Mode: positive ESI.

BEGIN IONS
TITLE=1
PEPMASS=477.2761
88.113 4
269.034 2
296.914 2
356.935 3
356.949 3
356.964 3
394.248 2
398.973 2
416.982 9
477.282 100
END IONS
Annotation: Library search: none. Formula: undetermined. Fragments with one fitting formula: 88.113 C5H14N+. Eluted at 16.0 min.

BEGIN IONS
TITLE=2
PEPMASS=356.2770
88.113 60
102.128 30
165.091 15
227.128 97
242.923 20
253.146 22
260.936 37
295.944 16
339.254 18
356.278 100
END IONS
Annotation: Best ion formula, uncertain: C20H38NO4+. Confidence 0.78. Eluted at 16.6 min.

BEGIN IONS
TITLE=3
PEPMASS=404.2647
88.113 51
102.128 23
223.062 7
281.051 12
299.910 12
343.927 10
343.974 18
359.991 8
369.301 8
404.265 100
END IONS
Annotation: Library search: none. Formula: undetermined. Fragments with one fitting formula: 102.128 C6H16N+, 88.113 C5H14N+. Eluted at 16.9 min.

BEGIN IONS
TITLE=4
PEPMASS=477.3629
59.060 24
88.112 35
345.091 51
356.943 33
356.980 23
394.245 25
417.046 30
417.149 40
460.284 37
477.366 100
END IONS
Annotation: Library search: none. Formula: undetermined. Fragments with one fitting formula: 88.112 C5H14N+, 59.060 C2H7N2+. Eluted at 16.9 min.

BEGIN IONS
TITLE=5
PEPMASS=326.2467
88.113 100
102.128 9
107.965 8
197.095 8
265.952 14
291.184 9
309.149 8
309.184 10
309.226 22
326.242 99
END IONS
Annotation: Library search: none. Candidate ion formulas, none certain: C22H32NO+ 0.16. Fragments with one fitting formula: 102.128 C6H16N+, 88.113 C5H14N+. Eluted at 17.2 min.

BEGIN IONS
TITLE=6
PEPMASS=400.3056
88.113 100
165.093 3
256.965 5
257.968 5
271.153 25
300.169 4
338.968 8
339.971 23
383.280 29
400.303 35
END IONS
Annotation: Best ion formula, uncertain: C22H42NO5+. This spectrum alone may not be enough to confirm it. Eluted at 19.2 min.

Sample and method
Run details: run type: pooled QC
Project: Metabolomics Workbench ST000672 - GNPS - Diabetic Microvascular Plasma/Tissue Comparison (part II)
